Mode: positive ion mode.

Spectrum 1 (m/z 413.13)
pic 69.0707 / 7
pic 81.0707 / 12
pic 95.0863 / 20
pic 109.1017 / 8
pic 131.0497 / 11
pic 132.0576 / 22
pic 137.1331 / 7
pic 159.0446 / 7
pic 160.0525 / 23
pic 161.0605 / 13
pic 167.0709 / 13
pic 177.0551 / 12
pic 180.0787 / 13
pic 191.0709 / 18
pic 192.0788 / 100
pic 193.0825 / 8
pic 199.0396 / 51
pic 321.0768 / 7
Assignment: By mass alone: 137.1331 C10H17+, 109.1017 C8H13+, 95.0863 C7H11+, 81.0707 C6H9+, 69.0707 C5H9+. Eluted at 7.8 min.

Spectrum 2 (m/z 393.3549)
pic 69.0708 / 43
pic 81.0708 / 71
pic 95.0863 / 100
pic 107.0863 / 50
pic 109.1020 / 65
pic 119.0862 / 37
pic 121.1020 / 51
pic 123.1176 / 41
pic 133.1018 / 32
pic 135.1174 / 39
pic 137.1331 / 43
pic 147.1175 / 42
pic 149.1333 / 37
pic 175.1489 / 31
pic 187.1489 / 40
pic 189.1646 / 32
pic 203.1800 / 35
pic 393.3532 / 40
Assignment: By mass alone: 149.1333 C11H17+, 137.1331 C10H17+, 119.0862 C9H11+, 109.1020 C8H13+, 107.0863 C8H11+, 95.0863 C7H11+, 81.0708 C6H9+, 69.0708 C5H9+. Eluted at 7.8 min.

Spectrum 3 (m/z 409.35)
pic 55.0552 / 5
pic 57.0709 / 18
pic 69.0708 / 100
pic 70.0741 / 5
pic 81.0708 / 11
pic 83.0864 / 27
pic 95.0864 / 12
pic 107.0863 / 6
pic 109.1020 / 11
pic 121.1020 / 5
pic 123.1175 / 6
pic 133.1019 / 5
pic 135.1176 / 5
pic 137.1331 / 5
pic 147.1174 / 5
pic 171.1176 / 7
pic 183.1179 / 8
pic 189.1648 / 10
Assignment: By mass alone: 171.1176 C13H15+, 109.1020 C8H13+, 107.0863 C8H11+, 95.0864 C7H11+, 83.0864 C6H11+, 81.0708 C6H9+, 69.0708 C5H9+, 57.0709 C4H9+. Eluted at 7.8 min.

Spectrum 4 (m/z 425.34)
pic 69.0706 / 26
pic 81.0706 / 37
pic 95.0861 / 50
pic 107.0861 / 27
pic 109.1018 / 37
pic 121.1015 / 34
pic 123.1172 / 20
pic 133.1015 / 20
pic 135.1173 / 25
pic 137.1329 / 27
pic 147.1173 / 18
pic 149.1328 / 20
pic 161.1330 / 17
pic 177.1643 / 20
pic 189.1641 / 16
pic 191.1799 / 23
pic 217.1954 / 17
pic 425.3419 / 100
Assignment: By mass alone: 161.1330 C12H17+, 149.1328 C11H17+, 137.1329 C10H17+, 109.1018 C8H13+, 107.0861 C8H11+, 95.0861 C7H11+, 81.0706 C6H9+, 69.0706 C5H9+. Eluted at 7.8 min.

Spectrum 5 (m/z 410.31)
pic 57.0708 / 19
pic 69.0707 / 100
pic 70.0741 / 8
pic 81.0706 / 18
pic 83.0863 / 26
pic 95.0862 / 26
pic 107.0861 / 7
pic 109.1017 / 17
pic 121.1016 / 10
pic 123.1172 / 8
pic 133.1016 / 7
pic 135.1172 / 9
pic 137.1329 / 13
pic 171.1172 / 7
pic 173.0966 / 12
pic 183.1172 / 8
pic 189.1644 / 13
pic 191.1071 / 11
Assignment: By mass alone: 171.1172 C13H15+, 137.1329 C10H17+, 109.1017 C8H13+, 107.0861 C8H11+, 95.0862 C7H11+, 83.0863 C6H11+, 81.0706 C6H9+, 69.0707 C5H9+, 57.0708 C4H9+. Eluted at 7.8 min.

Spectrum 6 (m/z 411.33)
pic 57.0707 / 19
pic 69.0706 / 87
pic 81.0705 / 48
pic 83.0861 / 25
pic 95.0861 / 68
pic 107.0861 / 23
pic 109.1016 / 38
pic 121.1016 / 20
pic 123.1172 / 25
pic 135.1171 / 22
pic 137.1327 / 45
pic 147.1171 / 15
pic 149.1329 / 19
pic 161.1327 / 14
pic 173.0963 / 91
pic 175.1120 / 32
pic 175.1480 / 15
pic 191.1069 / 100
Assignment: By mass alone: 161.1327 C12H17+, 149.1329 C11H17+, 137.1327 C10H17+, 109.1016 C8H13+, 107.0861 C8H11+, 95.0861 C7H11+, 83.0861 C6H11+, 81.0705 C6H9+, 69.0706 C5H9+, 57.0707 C4H9+. Eluted at 7.8 min.

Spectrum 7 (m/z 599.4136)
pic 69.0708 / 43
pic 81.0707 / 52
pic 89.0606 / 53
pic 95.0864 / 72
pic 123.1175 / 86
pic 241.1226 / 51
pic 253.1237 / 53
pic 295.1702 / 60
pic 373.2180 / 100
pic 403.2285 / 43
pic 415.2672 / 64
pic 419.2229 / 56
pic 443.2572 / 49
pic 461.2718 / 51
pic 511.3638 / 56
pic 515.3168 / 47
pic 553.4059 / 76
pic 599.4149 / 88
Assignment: By mass alone: 95.0864 C7H11+, 89.0606 C4H9O2+, 81.0707 C6H9+, 69.0708 C5H9+. Commonly read as 89.0606 (polyethylene glycol unit), though other structures fit. Eluted at 7.8 min.

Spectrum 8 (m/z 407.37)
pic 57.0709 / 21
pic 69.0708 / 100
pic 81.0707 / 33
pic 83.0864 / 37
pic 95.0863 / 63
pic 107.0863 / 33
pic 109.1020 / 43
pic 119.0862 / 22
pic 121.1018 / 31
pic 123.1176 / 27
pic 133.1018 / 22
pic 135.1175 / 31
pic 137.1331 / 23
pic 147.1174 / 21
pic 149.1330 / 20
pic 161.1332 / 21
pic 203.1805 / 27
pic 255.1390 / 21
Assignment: By mass alone: 161.1332 C12H17+, 149.1330 C11H17+, 137.1331 C10H17+, 119.0862 C9H11+, 109.1020 C8H13+, 107.0863 C8H11+, 95.0863 C7H11+, 83.0864 C6H11+, 81.0707 C6H9+, 69.0708 C5H9+, 57.0709 C4H9+. Eluted at 7.9 min.

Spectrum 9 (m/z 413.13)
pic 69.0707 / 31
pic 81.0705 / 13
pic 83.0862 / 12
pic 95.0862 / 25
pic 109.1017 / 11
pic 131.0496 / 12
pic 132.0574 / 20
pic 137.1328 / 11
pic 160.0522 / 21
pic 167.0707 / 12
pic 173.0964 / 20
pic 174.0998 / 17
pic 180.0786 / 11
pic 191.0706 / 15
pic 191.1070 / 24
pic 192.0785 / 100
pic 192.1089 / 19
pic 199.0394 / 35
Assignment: By mass alone: 137.1328 C10H17+, 109.1017 C8H13+, 95.0862 C7H11+, 83.0862 C6H11+, 81.0705 C6H9+, 69.0707 C5H9+. Eluted at 7.9 min.

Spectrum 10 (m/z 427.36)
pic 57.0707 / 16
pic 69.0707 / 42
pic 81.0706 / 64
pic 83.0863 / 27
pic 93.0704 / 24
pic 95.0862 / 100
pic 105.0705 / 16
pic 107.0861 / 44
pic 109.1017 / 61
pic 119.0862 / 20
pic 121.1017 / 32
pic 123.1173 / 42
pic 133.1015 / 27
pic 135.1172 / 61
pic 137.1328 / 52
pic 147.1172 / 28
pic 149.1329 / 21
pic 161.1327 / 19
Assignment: By mass alone: 161.1327 C12H17+, 149.1329 C11H17+, 137.1328 C10H17+, 119.0862 C9H11+, 109.1017 C8H13+, 107.0861 C8H11+, 105.0705 C8H9+, 95.0862 C7H11+, 93.0704 C7H9+, 83.0863 C6H11+, 81.0706 C6H9+, 69.0707 C5H9+, 57.0707 C4H9+. Eluted at 7.9 min.

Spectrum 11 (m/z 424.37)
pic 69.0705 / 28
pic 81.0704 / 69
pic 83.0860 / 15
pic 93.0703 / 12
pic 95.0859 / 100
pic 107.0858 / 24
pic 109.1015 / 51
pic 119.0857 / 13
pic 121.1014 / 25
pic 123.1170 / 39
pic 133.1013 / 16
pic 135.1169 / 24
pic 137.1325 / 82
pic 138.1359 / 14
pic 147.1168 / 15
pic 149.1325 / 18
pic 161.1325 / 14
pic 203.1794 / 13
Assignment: By mass alone: 161.1325 C12H17+, 149.1325 C11H17+, 137.1325 C10H17+, 119.0857 C9H11+, 109.1015 C8H13+, 107.0858 C8H11+, 95.0859 C7H11+, 93.0703 C7H9+, 83.0860 C6H11+, 81.0704 C6H9+, 69.0705 C5H9+. Eluted at 7.9 min.

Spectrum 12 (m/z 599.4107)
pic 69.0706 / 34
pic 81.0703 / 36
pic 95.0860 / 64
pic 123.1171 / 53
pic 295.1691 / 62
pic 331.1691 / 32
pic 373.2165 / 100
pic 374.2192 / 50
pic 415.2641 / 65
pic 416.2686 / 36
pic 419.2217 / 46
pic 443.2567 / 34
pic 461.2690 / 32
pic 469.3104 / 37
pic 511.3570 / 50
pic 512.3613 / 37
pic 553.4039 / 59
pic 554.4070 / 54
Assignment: By mass alone: 95.0860 C7H11+, 81.0703 C6H9+, 69.0706 C5H9+. Eluted at 7.9 min.

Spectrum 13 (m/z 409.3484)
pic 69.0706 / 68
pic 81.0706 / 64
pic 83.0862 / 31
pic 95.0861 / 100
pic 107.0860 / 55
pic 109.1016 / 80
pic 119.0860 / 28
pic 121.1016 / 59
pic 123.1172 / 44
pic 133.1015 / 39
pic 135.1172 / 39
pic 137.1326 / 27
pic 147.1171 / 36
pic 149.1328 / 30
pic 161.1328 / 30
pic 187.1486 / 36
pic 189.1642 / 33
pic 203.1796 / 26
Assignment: By mass alone: 161.1328 C12H17+, 149.1328 C11H17+, 137.1326 C10H17+, 119.0860 C9H11+, 109.1016 C8H13+, 107.0860 C8H11+, 95.0861 C7H11+, 83.0862 C6H11+, 81.0706 C6H9+, 69.0706 C5H9+. Eluted at 7.9 min.

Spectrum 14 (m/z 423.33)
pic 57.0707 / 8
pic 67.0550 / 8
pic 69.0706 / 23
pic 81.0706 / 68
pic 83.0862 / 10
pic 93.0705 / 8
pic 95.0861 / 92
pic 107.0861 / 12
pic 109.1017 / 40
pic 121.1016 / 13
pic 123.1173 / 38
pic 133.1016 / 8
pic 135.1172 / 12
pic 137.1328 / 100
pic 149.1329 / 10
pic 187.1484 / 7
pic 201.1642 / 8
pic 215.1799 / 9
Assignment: By mass alone: 149.1329 C11H17+, 137.1328 C10H17+, 109.1017 C8H13+, 107.0861 C8H11+, 95.0861 C7H11+, 93.0705 C7H9+, 83.0862 C6H11+, 81.0706 C6H9+, 69.0706 C5H9+, 67.0550 C5H7+, 57.0707 C4H9+. Eluted at 7.9 min.

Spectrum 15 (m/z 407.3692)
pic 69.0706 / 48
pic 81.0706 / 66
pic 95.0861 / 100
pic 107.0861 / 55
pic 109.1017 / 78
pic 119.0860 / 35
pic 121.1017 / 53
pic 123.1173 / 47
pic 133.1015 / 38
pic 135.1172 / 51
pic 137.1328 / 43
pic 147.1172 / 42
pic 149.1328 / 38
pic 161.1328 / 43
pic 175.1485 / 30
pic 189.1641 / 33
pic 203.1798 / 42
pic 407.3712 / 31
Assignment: By mass alone: 161.1328 C12H17+, 149.1328 C11H17+, 137.1328 C10H17+, 119.0860 C9H11+, 109.1017 C8H13+, 107.0861 C8H11+, 95.0861 C7H11+, 81.0706 C6H9+, 69.0706 C5H9+. Eluted at 7.9 min.

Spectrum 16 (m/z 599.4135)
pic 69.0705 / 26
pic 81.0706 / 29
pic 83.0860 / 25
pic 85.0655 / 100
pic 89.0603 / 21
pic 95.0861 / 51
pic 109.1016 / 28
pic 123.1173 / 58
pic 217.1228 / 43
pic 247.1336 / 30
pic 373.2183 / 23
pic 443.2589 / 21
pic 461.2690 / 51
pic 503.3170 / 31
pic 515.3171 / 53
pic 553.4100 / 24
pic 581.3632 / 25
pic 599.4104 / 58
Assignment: By mass alone: 109.1016 C8H13+, 95.0861 C7H11+, 89.0603 C4H9O2+, 85.0655 C5H9O+, 83.0860 C6H11+, 81.0706 C6H9+, 69.0705 C5H9+. Commonly read as 89.0603 (polyethylene glycol unit), though other structures fit. Eluted at 7.9 min.

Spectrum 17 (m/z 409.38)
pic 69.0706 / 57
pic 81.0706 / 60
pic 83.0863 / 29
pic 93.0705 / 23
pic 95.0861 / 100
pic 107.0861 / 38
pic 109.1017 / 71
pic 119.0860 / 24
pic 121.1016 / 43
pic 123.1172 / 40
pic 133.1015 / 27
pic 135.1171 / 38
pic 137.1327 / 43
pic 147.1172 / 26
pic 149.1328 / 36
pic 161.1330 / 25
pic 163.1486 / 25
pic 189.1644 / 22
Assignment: By mass alone: 163.1486 C12H19+, 161.1330 C12H17+, 149.1328 C11H17+, 137.1327 C10H17+, 119.0860 C9H11+, 109.1017 C8H13+, 107.0861 C8H11+, 95.0861 C7H11+, 93.0705 C7H9+, 83.0863 C6H11+, 81.0706 C6H9+, 69.0706 C5H9+. Eluted at 7.9 min.

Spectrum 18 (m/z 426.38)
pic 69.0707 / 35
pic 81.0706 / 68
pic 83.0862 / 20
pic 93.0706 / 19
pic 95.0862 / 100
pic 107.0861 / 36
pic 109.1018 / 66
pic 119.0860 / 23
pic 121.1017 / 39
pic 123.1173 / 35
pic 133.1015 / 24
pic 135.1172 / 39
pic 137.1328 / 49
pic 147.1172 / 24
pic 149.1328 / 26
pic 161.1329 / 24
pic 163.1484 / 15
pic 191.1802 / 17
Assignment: By mass alone: 163.1484 C12H19+, 161.1329 C12H17+, 149.1328 C11H17+, 137.1328 C10H17+, 119.0860 C9H11+, 109.1018 C8H13+, 107.0861 C8H11+, 95.0862 C7H11+, 93.0706 C7H9+, 83.0862 C6H11+, 81.0706 C6H9+, 69.0707 C5H9+. Eluted at 7.9 min.

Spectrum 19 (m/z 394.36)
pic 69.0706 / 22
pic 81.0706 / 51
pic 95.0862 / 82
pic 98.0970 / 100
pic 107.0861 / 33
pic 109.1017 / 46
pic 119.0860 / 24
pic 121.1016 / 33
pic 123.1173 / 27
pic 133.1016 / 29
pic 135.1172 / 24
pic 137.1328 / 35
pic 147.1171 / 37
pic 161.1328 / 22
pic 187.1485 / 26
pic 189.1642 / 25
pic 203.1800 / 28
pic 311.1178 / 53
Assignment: By mass alone: 161.1328 C12H17+, 137.1328 C10H17+, 119.0860 C9H11+, 109.1017 C8H13+, 107.0861 C8H11+, 98.0970 C6H12N+, 95.0862 C7H11+, 81.0706 C6H9+, 69.0706 C5H9+. Eluted at 7.9 min.

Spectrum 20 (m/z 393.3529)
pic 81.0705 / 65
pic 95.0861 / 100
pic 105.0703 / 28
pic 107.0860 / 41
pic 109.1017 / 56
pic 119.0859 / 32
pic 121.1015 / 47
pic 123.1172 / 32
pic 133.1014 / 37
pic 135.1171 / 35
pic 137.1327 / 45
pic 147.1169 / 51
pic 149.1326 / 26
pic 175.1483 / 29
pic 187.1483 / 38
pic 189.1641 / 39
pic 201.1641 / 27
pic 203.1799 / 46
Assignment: By mass alone: 149.1326 C11H17+, 137.1327 C10H17+, 119.0859 C9H11+, 109.1017 C8H13+, 107.0860 C8H11+, 105.0703 C8H9+, 95.0861 C7H11+, 81.0705 C6H9+. Eluted at 7.9 min.

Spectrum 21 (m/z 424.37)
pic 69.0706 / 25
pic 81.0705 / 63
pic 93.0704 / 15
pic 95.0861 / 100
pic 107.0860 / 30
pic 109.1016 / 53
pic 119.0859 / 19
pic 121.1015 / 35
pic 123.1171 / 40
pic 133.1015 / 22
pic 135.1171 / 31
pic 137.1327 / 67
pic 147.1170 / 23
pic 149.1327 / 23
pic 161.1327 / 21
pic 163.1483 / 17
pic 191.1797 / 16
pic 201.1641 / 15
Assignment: By mass alone: 163.1483 C12H19+, 161.1327 C12H17+, 149.1327 C11H17+, 137.1327 C10H17+, 119.0859 C9H11+, 109.1016 C8H13+, 107.0860 C8H11+, 95.0861 C7H11+, 93.0704 C7H9+, 81.0705 C6H9+, 69.0706 C5H9+. Eluted at 7.9 min.

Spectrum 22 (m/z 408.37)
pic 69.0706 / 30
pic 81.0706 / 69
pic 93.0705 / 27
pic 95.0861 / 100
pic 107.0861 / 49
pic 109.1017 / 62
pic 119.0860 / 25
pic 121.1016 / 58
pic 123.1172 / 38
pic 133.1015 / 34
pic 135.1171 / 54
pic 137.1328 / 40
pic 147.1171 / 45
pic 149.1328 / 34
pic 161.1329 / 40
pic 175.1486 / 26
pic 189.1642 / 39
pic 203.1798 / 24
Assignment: Best ion formula, uncertain: C30H47+. The selected precursor is its M+1 isotope peak. Confidence 0.87. Eluted at 7.9 min.

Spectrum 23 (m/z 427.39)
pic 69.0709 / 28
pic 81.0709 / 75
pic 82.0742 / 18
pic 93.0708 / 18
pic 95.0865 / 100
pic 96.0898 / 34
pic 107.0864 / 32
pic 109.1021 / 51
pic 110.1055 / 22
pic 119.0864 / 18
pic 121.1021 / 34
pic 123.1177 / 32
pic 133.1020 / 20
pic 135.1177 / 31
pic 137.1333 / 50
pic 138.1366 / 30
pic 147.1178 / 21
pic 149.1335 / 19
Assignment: By mass alone: 149.1335 C11H17+, 137.1333 C10H17+, 119.0864 C9H11+, 109.1021 C8H13+, 107.0864 C8H11+, 95.0865 C7H11+, 93.0708 C7H9+, 81.0709 C6H9+, 69.0709 C5H9+. Eluted at 7.9 min.

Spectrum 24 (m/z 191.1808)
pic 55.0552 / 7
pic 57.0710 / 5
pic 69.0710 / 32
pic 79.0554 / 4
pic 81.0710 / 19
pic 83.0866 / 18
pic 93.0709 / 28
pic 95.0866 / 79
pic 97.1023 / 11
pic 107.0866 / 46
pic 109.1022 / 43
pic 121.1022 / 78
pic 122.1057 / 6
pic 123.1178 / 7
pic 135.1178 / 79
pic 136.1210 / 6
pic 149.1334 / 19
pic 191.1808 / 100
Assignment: By mass alone: 149.1334 C11H17+, 109.1022 C8H13+, 107.0866 C8H11+, 97.1023 C7H13+, 95.0866 C7H11+, 93.0709 C7H9+, 83.0866 C6H11+, 81.0710 C6H9+, 79.0554 C6H7+, 69.0710 C5H9+, 57.0710 C4H9+, 55.0552 C4H7+. Eluted at 8.0 min.

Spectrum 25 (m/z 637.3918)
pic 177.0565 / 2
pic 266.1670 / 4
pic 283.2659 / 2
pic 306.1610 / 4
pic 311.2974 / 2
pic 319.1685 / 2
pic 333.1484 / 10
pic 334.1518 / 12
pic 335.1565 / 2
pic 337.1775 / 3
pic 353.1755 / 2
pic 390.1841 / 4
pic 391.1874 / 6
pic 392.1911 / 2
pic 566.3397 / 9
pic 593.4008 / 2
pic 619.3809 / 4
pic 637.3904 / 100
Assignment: No confident match or formula. Eluted at 8.0 min.

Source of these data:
Organism or sample type: Euphorbiaceae
Instrument: Q-Exactive Plus
Preparation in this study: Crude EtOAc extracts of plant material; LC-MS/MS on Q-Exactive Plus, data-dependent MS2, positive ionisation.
Material: plant crude extract
Setting: New Caledonia
Method: Q-Exactive Plus, ddMS2, positive mode
Extract: ethyl acetate
Data set: New Caledonian Euphorbiaceae part2
